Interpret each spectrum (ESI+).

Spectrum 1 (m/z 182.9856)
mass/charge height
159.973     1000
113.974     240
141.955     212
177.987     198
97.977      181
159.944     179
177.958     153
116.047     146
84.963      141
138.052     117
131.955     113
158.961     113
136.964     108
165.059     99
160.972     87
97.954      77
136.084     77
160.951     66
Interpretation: Reads as inorganic or metal-containing ion. This scan alone may not settle the call. (p = 0.74). RT 0.8 min.

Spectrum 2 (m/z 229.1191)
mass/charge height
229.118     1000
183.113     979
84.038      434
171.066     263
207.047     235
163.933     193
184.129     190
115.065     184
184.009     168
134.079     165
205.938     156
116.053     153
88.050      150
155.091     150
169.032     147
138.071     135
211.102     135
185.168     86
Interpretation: Ion formula C10H17N2O4+; adduct and structure open. This scan alone may not settle the call. RT 0.8 min.

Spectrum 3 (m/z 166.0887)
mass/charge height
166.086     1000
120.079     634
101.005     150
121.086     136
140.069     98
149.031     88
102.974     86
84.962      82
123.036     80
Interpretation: Ion C9H12NO2+, likely [M+H]+ of C9H11NO2; structure open. (p = 0.84). RT 0.8 min.
Ranked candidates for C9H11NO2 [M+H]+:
Phenylalanine, NC(Cc1ccccc1)C(=O)O (16%)
none of these (84%)
Assigned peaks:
120.079 = C8H10N+
140.069 = C7H10NO2+
166.086 = precursor

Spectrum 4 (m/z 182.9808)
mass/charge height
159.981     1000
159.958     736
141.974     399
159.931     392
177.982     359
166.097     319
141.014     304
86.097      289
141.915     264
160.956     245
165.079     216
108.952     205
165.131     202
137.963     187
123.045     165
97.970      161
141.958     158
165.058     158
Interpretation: Reads as inorganic or metal-containing ion. This scan alone may not settle the call. (p = 0.70). RT 0.9 min.

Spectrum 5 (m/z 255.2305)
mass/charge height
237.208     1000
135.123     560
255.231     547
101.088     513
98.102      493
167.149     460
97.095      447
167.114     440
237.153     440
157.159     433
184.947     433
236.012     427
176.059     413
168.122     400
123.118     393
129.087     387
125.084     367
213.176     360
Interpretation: Ion formula probably C16H31O2+. This scan alone may not settle the call. Much of the strong signal is not assigned to this ion. RT 0.9 min.

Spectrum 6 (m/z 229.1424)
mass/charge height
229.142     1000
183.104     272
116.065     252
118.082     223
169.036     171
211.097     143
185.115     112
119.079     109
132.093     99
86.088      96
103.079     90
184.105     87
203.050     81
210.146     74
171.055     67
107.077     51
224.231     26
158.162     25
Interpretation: Ion formula probably C12H21O4+. Another ion of the same compound would help confirm this. RT 1.2 min.

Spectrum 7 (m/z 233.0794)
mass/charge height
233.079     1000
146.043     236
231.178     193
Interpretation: Ion formula probably C11H14NaO4+. This scan alone may not settle the call. RT 1.3 min.

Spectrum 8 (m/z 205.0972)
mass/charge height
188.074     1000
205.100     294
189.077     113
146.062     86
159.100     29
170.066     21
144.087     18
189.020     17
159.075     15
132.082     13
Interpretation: Ion formula C11H13N2O2+; adduct and structure open. This scan alone may not settle the call. RT 1.4 min.

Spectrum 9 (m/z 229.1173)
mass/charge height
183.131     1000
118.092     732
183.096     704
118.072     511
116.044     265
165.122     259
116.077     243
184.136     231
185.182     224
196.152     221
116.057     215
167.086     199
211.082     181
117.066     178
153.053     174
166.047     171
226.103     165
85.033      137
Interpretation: Ion formula C10H17N2O4+; adduct and structure open. This scan alone may not settle the call. Much of the strong signal is not assigned to this ion. RT 1.4 min.

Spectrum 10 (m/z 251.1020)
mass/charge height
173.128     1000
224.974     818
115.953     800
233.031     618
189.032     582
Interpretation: Ion formula probably C10H16N2NaO4+. This scan alone may not settle the call. RT 1.4 min.

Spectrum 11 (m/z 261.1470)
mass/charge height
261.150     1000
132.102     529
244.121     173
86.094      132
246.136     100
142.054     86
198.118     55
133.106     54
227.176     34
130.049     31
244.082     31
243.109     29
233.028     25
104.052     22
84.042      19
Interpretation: Neutral losses: NH3 to 244.121. Low-mass fragments fit 132.102 C6H14NO2+. No formula scored well. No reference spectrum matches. RT 1.4 min.

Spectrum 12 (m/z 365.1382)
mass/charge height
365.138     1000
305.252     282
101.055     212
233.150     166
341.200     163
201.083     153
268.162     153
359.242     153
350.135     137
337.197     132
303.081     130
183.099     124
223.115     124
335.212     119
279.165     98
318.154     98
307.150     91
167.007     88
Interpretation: Ion formula probably C20H22NaO5+. Another ion of the same compound would help confirm this. Much of the strong signal is not assigned to this ion. RT 1.6 min.

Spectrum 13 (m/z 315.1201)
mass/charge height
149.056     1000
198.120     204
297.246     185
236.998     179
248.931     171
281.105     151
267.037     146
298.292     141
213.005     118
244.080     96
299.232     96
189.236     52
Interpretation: Ion formula probably C18H19O5+. This scan alone may not settle the call. Much of the strong signal is not assigned to this ion. RT 1.6 min.

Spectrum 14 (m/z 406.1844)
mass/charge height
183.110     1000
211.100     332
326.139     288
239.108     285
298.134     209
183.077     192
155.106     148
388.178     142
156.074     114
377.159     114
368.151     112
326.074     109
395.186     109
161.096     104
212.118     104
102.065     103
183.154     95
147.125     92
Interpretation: Ion formula probably C21H28NO7+. This scan alone may not settle the call. Much of the strong signal is not assigned to this ion. RT 1.8 min.

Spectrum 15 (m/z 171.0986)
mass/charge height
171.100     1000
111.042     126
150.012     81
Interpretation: Ion formula probably C7H16NaO3+. This scan alone may not settle the call. (p = 0.83). RT 1.9 min.
Assigned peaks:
111.042 = C4H8NaO2+
171.100 = precursor

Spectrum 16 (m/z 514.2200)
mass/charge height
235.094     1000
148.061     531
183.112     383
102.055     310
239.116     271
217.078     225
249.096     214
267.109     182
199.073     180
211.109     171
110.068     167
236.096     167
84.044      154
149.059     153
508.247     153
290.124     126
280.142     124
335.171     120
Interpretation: Low-mass fragments fit 102.055 C4H8NO2+, 84.044 C4H6NO+. Commonly read as 84.044 (glutamate or glutamine fragment), though other structures fit. No formula scored well. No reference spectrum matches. RT 1.9 min.

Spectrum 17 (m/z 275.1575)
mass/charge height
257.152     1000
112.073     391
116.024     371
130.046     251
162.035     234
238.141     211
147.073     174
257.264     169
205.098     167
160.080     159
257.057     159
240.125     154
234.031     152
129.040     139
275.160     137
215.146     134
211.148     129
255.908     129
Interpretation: Ion formula probably C12H23N2O5+. This scan alone may not settle the call. Much of the strong signal is not assigned to this ion. RT 2.0 min.

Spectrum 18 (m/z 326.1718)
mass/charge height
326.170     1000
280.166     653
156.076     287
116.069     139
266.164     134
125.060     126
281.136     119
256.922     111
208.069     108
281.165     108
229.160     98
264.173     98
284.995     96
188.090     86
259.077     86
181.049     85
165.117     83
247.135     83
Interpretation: Ion C15H24N3O5+, likely [M+H]+ of C15H23N3O5; structure open. Class: Carboxylic acids and derivatives. This scan alone may not settle the call. (p = 0.76). RT 2.0 min.
Ranked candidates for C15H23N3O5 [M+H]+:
O=C(O)CCCCCCCC(=O)NC(Cc1cnc[nH]1)C(=O)O (in silico) (14%)
none of these (86%)
Assigned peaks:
125.060 = C7H9O2+
156.076 = C6H10N3O2+
181.049 = C9H9O4+
280.166 = C14H22N3O3+
326.170 = precursor

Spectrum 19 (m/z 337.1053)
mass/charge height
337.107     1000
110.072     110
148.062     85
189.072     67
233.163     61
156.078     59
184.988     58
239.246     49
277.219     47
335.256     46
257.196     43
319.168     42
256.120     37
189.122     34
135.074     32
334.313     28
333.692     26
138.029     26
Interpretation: Ion formula probably C18H18NaO5+. Another ion of the same compound would help confirm this. RT 2.0 min.

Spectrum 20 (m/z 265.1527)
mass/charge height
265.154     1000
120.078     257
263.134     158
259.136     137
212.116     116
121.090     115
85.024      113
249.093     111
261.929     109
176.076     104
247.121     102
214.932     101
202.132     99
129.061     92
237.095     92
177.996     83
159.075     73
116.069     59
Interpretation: Ion formula C14H21N2O3+; adduct and structure open. This scan alone may not settle the call. RT 2.0 min.

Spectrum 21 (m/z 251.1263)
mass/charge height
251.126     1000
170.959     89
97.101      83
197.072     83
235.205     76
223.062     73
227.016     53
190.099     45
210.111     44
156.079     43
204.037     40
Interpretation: Ion formula probably C12H20NaO4+. This scan alone may not settle the call. RT 2.0 min.

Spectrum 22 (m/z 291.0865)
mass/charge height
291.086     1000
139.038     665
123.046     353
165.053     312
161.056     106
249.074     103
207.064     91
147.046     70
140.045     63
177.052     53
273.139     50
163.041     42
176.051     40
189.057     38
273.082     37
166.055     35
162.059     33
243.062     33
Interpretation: Ion C15H15O6+, likely [M+H]+ of C15H14O6; structure open. This scan alone may not settle the call. (p = 0.77). RT 2.1 min.
Ranked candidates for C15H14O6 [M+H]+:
epicatechin, Oc1cc(O)c2c(c1)OC(c1ccc(O)c(O)c1)C(O)C2 (22%)
O=C1C=CC(C2Oc3cc(O)cc(O)c3CC2O)CC1=O (3%)
none of these (75%)
Assigned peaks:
139.038 = C7H7O3+
165.053 = C9H9O3+
207.064 = C11H11O4+
249.074 = C13H13O5+
291.086 = precursor

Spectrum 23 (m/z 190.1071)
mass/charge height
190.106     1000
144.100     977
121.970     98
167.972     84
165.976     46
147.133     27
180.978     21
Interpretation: Ion formula probably C8H16NO4+. RT 2.1 min.

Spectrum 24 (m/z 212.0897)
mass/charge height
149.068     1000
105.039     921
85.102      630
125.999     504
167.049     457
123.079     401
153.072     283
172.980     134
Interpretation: Ion formula probably C8H15NNaO4+. This scan alone may not settle the call. RT 2.1 min.

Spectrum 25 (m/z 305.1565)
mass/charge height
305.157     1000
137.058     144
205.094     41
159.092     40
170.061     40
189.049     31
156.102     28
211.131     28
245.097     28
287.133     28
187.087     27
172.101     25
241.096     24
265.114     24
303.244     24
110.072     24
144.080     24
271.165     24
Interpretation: Ion formula C12H26NaO7+; adduct and structure open. Another ion of the same compound would help confirm this. RT 2.1 min.

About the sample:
Organism: Homo sapiens
Acquired on: maXis
Preparation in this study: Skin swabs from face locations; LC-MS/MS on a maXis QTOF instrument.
Treatment: no cleanser (washout, water only)
Time: end of washout, week 4
Material: facial skin swab
Project: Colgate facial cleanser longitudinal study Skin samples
Keywords: Facial cleanser, skin, temporal
MassIVE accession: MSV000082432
